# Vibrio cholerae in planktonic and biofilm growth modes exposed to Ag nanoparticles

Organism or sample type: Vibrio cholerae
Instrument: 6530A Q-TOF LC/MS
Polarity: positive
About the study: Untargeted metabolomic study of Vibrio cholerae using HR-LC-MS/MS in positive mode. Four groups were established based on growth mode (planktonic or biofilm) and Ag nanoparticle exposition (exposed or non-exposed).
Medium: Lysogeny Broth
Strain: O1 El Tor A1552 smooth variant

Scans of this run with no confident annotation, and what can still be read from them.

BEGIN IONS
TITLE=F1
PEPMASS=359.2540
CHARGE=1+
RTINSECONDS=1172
71.0810 6
95.0853 13 C7H11+
106.0829 6
116.0700 100 C5H10NO2+
128.1049 6 C7H14NO+
180.1703 9
208.1665 12 C13H22NO+
226.1838 5
271.1943 9
342.2334 6
END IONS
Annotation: Best ion formula, uncertain: C18H35N2O5+. This scan alone may not settle the call.

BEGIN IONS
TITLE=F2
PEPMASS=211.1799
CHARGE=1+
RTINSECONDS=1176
79.0508 11
108.0946 5
110.0946 25 C7H12N+
124.1076 23
145.1016 29
149.1408 8
166.1579 100 C11H20N+ (loss of CH3NO)
194.1517 42 C12H20NO+ (loss of NH3)
END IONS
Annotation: Best ion formula, uncertain: C12H23N2O+.

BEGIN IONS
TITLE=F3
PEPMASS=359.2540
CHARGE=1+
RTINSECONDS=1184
72.0449 10 C3H6NO+
116.0689 100 C5H10NO2+
135.1134 8 C5H15N2O2+
180.1761 13
208.1679 5 C13H22NO+
209.1567 8
270.2062 9 C15H28NO3+ (loss of C3H7NO2)
271.1860 12
END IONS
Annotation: Best ion formula, uncertain: C18H35N2O5+. This scan alone may not settle the call.

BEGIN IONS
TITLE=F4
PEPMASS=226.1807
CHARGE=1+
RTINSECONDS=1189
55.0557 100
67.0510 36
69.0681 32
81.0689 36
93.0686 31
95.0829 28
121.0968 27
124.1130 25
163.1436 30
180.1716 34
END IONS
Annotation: The ion is C13H24NO2+. This scan alone may not settle the call.

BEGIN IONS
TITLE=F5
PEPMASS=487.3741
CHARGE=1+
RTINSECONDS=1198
81.0703 19 C6H9+
83.0849 23 C6H11+
97.0990 26
100.0761 14 C5H10NO+
163.1528 20
180.1724 63 C12H22N+
181.1585 14 C12H21O+
208.1696 82 C13H22NO+
226.1779 100 C13H24NO2+
227.1620 11 C13H23O3+
END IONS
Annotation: Best ion formula, uncertain: C26H51N2O6+.

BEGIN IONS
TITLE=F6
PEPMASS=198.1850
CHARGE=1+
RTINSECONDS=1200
55.0540 55 C4H7+
57.0641 35
69.0325 18 C4H5O+
83.0856 74 C6H11+
97.1017 100 C7H13+
114.0869 60
128.1090 19
135.1145 12 C10H15+ (loss of C2H9NO)
163.1469 36 C12H19+ (loss of H2O + NH3)
181.1595 43 C12H21O+ (loss of NH3)
END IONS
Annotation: The ion is C12H24NO+. This scan alone may not settle the call.

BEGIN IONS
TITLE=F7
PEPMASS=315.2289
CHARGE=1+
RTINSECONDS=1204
67.0514 14
72.0440 100 C3H6NO+
83.0826 33
98.0633 14
110.0954 13 C7H12N+
135.1210 13
163.1508 21
180.1735 21 C12H22N+
208.1628 22
226.1784 25 C13H24NO2+ (loss of C3H7NO2)
END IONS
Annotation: Likely formula C16H30N2O4 ([M+H]+, ion C16H31N2O4+). This scan alone may not settle the call.

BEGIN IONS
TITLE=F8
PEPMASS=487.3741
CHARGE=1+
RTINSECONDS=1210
81.0699 16 C6H9+
83.0846 12 C6H11+
95.0854 10 C7H11+
107.0850 10 C8H11+
163.1469 27 C12H19+
180.1749 57 C12H22N+
181.1609 11
198.1847 14 C12H24NO+
208.1698 100 C13H22NO+
226.1803 100 C13H24NO2+
END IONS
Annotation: Best ion formula, uncertain: C26H51N2O6+.

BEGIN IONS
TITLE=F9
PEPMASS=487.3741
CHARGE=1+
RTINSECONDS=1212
81.0697 14 C6H9+
83.0853 15 C6H11+
95.0852 15 C7H11+
97.1002 12 C7H13+
163.1474 31 C12H19+
180.1744 65 C12H22N+
181.1594 13 C12H21O+
198.1862 14 C12H24NO+
208.1700 88 C13H22NO+
226.1805 100 C13H24NO2+
END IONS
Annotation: Best ion formula, uncertain: C26H51N2O6+.

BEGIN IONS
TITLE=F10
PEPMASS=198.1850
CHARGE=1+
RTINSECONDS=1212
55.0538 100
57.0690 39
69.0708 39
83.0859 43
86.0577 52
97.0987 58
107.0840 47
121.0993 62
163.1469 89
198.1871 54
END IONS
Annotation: Losses from the precursor: H2O + NH3 to 163.1469. Candidate ion formulas, none certain: C12H24NO+ (score 0.86, explains 74%). The first would be C12H23NO as [M+H]+. Assuming C12H24NO+: fragments: 163.1469 C12H19+, 121.0993 C9H13+, 107.0840 C8H11+, 83.0859 C6H11+, 69.0708 C5H9+, 57.0690 C4H9+, 55.0538 C4H7+.

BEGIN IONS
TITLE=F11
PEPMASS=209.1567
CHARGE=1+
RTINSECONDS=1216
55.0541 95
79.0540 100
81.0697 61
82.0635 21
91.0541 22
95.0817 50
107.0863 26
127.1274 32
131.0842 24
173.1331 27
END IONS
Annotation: Losses from the precursor: 2 H2O to 173.1331.

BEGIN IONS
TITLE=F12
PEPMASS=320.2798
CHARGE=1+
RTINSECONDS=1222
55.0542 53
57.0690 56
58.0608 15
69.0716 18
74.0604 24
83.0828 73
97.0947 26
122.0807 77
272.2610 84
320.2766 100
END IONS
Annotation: The ion is C17H38NO4+. This scan alone may not settle the call.

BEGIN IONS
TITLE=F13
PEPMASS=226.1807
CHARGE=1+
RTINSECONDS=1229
55.0543 58 C4H7+
67.0545 59 C5H7+
71.0853 30 C5H11+
81.0687 61 C6H9+
83.0854 50 C6H11+
95.0839 45 C7H11+
97.0979 46
163.1434 100
180.1737 84 C12H22N+ (loss of CH2O2)
208.1724 53
END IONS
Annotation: The ion is C13H24NO2+.

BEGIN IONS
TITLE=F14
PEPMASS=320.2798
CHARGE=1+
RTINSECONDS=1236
55.0522 32
58.0642 19 C3H8N+
69.0684 18 C5H9+
74.0592 13 C3H8NO+
81.0703 13 C6H9+
83.0766 21
118.0757 20
122.0805 91 C4H12NO3+
272.2548 55 C16H34NO2+ (loss of CH4O2)
320.2782 100 C17H38NO4+ (precursor)
END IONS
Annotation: The ion is C17H38NO4+. This scan alone may not settle the call.

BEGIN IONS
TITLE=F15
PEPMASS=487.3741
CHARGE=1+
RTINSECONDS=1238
71.0860 12 C5H11+
81.0688 27 C6H9+
97.0991 21 C7H13+
107.0850 20 C8H11+
163.1470 25 C12H19+
173.1300 18 C13H17+
180.1737 52 C12H22N+
181.1572 23 C12H21O+
208.1683 100 C13H22NO+
226.1789 84 C13H24NO2+
END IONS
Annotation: Best ion formula, uncertain: C26H51N2O6+.
